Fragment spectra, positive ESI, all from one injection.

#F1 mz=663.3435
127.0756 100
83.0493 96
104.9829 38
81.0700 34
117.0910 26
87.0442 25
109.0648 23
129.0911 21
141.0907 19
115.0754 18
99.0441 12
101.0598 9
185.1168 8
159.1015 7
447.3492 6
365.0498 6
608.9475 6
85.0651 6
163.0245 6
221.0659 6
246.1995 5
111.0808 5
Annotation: Small ions: 87.0442 C4H7O2+, 85.0651 C5H9O+, 81.0700 C6H9+. RT 4.1 min.

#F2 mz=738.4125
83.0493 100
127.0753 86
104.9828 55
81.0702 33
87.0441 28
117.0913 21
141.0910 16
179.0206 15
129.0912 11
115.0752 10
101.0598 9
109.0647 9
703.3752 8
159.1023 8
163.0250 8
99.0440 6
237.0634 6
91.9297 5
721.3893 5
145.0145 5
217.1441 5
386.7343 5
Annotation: Ranked ion formulas (unconfirmed): C44H56N3O7+ (score 0.14, explains 91%). Small ions: 159.1023 C8H15O3+, 117.0913 C6H13O2+, 87.0441 C4H7O2+, 81.0702 C6H9+. RT 4.2 min.

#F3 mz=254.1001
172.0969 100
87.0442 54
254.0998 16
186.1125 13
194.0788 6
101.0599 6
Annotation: Tentatively 2-[acetyl(2-acetyloxyethyl)amino]ethyl acetate, CC(=O)OCCN(CCOC(C)=O)C(C)=O (C10H17NO5, [M+Na]+). Likely class: Carboxylic acids and derivatives. Confidence 0.65. RT 4.3 min.
Fragment ions: 87.0442 C4H7O2+; 101.0599 C5H9O2+; 172.0969 C8H14NO3+; 186.1125 C9H16NO3+; 194.0788 C8H13NNaO3+; 254.0998 C10H17NNaO5+ precursor
Possible structures for C10H17NO5 [M+Na]+ (probability): 0.65 2-[acetyl(2-acetyloxyethyl)amino]ethyl acetate, CC(=O)OCCN(CCOC(C)=O)C(C)=O; 0.35 something else

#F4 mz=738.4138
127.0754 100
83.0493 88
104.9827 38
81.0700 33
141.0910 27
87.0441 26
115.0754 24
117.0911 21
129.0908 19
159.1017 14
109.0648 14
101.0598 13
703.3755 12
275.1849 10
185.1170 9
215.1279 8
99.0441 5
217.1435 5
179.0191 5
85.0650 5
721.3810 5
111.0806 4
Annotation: Precursor loses H2O + NH3 to 703.3755. Small ions: 87.0441 C4H7O2+, 81.0700 C6H9+. RT 4.3 min.

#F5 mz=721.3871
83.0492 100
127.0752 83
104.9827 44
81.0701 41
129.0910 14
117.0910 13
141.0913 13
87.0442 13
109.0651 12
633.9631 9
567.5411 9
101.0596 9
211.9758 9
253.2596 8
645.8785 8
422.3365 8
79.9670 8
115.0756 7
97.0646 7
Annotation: Small ions: 141.0913 C8H13O2+, 109.0651 C7H9O+, 87.0442 C4H7O2+, 81.0701 C6H9+. RT 4.3 min.

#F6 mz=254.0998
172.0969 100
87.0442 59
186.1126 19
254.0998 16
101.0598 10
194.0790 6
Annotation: Tentatively 2-[acetyl(2-acetyloxyethyl)amino]ethyl acetate, CC(=O)OCCN(CCOC(C)=O)C(C)=O (C10H17NO5, [M+Na]+). Likely class: Carboxylic acids and derivatives. Confidence 0.65. RT 4.4 min.
Fragment ions: 87.0442 C4H7O2+; 101.0598 C5H9O2+; 172.0969 C8H14NO3+; 186.1126 C9H16NO3+; 194.0790 C8H13NNaO3+; 254.0998 C10H17NNaO5+ precursor
Possible structures for C10H17NO5 [M+Na]+ (probability): 0.65 2-[acetyl(2-acetyloxyethyl)amino]ethyl acetate, CC(=O)OCCN(CCOC(C)=O)C(C)=O; 0.35 something else

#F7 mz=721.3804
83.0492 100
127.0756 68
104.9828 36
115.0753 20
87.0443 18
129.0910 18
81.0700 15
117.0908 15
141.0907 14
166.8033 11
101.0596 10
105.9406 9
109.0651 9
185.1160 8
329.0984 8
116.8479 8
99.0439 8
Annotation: Ranked ion formulas (unconfirmed): C38H57O13+ (score 0.24, explains 79%). Small ions: 87.0443 C4H7O2+, 81.0700 C6H9+. RT 4.4 min.

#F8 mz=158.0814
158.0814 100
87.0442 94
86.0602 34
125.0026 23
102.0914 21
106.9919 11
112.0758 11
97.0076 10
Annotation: Ion formula probably C7H12NO3+. Confidence 0.76. RT 4.4 min.
Fragment ions: 86.0602 C4H8NO+; 87.0442 C4H7O2+; 102.0914 C5H12NO+; 112.0758 C6H10NO+; 158.0814 C7H12NO3+ precursor

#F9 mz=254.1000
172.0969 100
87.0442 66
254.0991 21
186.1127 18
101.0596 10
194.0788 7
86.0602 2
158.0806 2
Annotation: Tentatively 2-[acetyl(2-acetyloxyethyl)amino]ethyl acetate, CC(=O)OCCN(CCOC(C)=O)C(C)=O (C10H17NO5, [M+Na]+). Likely class: Carboxylic acids and derivatives. Confidence 0.65. RT 4.4 min.
Fragment ions: 87.0442 C4H7O2+; 101.0596 C5H9O2+; 172.0969 C8H14NO3+; 186.1127 C9H16NO3+; 194.0788 C8H13NNaO3+; 254.0991 C10H17NNaO5+ precursor
Possible structures for C10H17NO5 [M+Na]+ (probability): 0.65 2-[acetyl(2-acetyloxyethyl)amino]ethyl acetate, CC(=O)OCCN(CCOC(C)=O)C(C)=O; 0.35 something else

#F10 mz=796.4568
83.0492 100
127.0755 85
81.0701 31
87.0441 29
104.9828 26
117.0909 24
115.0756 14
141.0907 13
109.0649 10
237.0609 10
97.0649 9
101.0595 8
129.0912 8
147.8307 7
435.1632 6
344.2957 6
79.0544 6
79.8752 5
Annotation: Small ions: 87.0441 C4H7O2+, 81.0701 C6H9+, 79.0544 C6H7+. RT 4.4 min.

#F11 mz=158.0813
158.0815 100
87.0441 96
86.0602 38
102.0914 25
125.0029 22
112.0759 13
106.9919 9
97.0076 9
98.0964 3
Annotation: Ion formula probably C7H12NO3+. Confidence 0.76. RT 4.5 min.
Fragment ions: 86.0602 C4H8NO+; 87.0441 C4H7O2+; 102.0914 C5H12NO+; 112.0759 C6H10NO+; 158.0815 C7H12NO3+ precursor

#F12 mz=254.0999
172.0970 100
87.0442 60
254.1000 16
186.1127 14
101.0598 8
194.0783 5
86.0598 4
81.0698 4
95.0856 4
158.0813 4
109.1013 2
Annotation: Tentatively 2-[acetyl(2-acetyloxyethyl)amino]ethyl acetate, CC(=O)OCCN(CCOC(C)=O)C(C)=O (C10H17NO5, [M+Na]+). Likely class: Carboxylic acids and derivatives. Confidence 0.65. RT 4.6 min.
Fragment ions: 81.0698 C6H9+; 86.0598 C4H8NO+; 87.0442 C4H7O2+; 101.0598 C5H9O2+; 172.0970 C8H14NO3+; 186.1127 C9H16NO3+; 194.0783 C8H13NNaO3+; 254.1000 C10H17NNaO5+ precursor
Possible structures for C10H17NO5 [M+Na]+ (probability): 0.65 2-[acetyl(2-acetyloxyethyl)amino]ethyl acetate, CC(=O)OCCN(CCOC(C)=O)C(C)=O; 0.35 something else

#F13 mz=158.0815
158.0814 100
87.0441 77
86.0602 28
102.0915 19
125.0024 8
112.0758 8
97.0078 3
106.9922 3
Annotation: Ion formula probably C7H12NO3+. Confidence 0.76. RT 4.7 min.
Fragment ions: 86.0602 C4H8NO+; 87.0441 C4H7O2+; 102.0915 C5H12NO+; 112.0758 C6H10NO+; 158.0814 C7H12NO3+ precursor

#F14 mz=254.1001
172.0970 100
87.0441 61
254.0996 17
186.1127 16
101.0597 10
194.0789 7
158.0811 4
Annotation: Tentatively 2-[acetyl(2-acetyloxyethyl)amino]ethyl acetate, CC(=O)OCCN(CCOC(C)=O)C(C)=O (C10H17NO5, [M+Na]+). Likely class: Carboxylic acids and derivatives. Confidence 0.65. RT 4.7 min.
Fragment ions: 87.0441 C4H7O2+; 101.0597 C5H9O2+; 172.0970 C8H14NO3+; 186.1127 C9H16NO3+; 194.0789 C8H13NNaO3+; 254.0996 C10H17NNaO5+ precursor
Possible structures for C10H17NO5 [M+Na]+ (probability): 0.65 2-[acetyl(2-acetyloxyethyl)amino]ethyl acetate, CC(=O)OCCN(CCOC(C)=O)C(C)=O; 0.35 something else

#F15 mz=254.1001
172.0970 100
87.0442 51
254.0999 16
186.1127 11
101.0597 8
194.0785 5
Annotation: Tentatively 2-[acetyl(2-acetyloxyethyl)amino]ethyl acetate, CC(=O)OCCN(CCOC(C)=O)C(C)=O (C10H17NO5, [M+Na]+). Likely class: Carboxylic acids and derivatives. Confidence 0.65. RT 4.8 min.
Fragment ions: 87.0442 C4H7O2+; 101.0597 C5H9O2+; 172.0970 C8H14NO3+; 186.1127 C9H16NO3+; 194.0785 C8H13NNaO3+; 254.0999 C10H17NNaO5+ precursor
Possible structures for C10H17NO5 [M+Na]+ (probability): 0.65 2-[acetyl(2-acetyloxyethyl)amino]ethyl acetate, CC(=O)OCCN(CCOC(C)=O)C(C)=O; 0.35 something else

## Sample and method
Acquired on: Q-Exactive
Run type: blank
Data set: Corn Time Laps II
Keywords: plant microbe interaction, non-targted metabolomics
